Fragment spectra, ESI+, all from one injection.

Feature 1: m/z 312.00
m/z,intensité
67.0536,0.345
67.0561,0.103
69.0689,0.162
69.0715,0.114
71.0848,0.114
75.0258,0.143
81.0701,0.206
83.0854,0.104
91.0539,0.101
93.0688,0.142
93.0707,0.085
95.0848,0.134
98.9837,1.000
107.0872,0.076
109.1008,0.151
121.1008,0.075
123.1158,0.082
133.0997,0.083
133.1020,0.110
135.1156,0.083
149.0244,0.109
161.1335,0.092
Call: By mass alone: 109.1008 C8H13+, 91.0539 C7H7+, 83.0854 C6H11+, 81.0701 C6H9+. It comes off at 868 s.

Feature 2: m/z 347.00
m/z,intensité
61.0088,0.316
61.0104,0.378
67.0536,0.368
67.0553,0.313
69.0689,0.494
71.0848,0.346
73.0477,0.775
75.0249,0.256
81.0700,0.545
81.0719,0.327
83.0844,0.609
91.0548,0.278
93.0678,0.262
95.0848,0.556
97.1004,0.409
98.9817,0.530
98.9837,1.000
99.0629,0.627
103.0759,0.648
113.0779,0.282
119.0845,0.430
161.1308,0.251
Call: By mass alone: 103.0759 C5H11O2+, 81.0700 C6H9+. It comes off at 868 s.

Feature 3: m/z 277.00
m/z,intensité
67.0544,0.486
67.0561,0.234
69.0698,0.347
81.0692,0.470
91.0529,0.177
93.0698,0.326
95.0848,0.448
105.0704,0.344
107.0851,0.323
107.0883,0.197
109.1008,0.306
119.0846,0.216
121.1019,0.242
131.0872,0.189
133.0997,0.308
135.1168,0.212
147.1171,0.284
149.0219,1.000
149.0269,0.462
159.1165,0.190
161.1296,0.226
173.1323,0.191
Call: By mass alone: 93.0698 C7H9+, 69.0698 C5H9+, 67.0544 C5H7+. It comes off at 868 s.

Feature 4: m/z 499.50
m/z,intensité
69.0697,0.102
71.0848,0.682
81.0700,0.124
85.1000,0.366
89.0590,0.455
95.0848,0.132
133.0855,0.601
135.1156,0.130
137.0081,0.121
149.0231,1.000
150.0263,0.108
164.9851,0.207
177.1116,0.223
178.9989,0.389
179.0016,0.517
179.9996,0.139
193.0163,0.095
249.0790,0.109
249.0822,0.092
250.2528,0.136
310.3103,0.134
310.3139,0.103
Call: By mass alone: 149.0231 C8H5O3+, 81.0700 C6H9+, 69.0697 C5H9+. Commonly read as 149.0231 (phthalate), though other structures fit. It comes off at 868 s.

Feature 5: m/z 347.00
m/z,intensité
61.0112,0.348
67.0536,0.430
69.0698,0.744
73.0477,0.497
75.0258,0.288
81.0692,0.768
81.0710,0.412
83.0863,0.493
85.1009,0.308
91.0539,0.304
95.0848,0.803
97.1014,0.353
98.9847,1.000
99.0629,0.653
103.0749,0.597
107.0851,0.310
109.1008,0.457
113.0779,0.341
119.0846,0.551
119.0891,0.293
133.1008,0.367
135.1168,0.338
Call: By mass alone: 135.1168 C10H15+, 109.1008 C8H13+, 97.1014 C7H13+, 91.0539 C7H7+, 85.1009 C6H13+, 69.0698 C5H9+. Commonly read as 91.0539 (benzyl or tropylium), though other structures fit. It comes off at 868 s.

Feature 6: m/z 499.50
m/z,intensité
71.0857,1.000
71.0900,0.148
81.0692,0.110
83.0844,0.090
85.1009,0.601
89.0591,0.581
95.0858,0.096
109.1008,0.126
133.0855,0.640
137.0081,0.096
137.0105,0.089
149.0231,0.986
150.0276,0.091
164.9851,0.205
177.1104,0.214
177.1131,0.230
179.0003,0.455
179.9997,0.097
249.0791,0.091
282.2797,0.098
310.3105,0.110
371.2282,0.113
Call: By mass alone: 149.0231 C8H5O3+, 109.1008 C8H13+, 95.0858 C7H11+, 85.1009 C6H13+, 71.0857 C5H11+. Commonly read as 149.0231 (phthalate), though other structures fit. It comes off at 868 s.

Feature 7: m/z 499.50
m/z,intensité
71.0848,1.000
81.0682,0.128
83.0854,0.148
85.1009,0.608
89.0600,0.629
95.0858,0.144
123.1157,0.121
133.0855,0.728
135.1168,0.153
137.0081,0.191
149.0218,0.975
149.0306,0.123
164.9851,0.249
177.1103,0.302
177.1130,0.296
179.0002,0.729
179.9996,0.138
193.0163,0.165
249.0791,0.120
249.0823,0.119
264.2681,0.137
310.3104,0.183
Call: By mass alone: 135.1168 C10H15+, 95.0858 C7H11+, 89.0600 C4H9O2+, 85.1009 C6H13+, 83.0854 C6H11+. Commonly read as 89.0600 (polyethylene glycol unit), though other structures fit. It comes off at 867 s.

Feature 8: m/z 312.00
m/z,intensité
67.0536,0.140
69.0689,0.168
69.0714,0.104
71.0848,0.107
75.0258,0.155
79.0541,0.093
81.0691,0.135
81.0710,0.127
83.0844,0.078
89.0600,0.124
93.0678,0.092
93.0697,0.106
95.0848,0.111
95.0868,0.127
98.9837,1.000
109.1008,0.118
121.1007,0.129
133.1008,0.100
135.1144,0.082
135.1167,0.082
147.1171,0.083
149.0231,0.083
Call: By mass alone: 149.0231 C8H5O3+, 109.1008 C8H13+, 93.0697 C7H9+, 89.0600 C4H9O2+, 79.0541 C6H7+. It comes off at 868 s.

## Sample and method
Source given for the study: Water
Preparation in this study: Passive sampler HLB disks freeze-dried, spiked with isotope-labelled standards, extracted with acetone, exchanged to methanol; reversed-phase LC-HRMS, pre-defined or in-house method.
Material: drinking water passive sampler extract
Method: pre-defined method, reversed-phase LC-HRMS
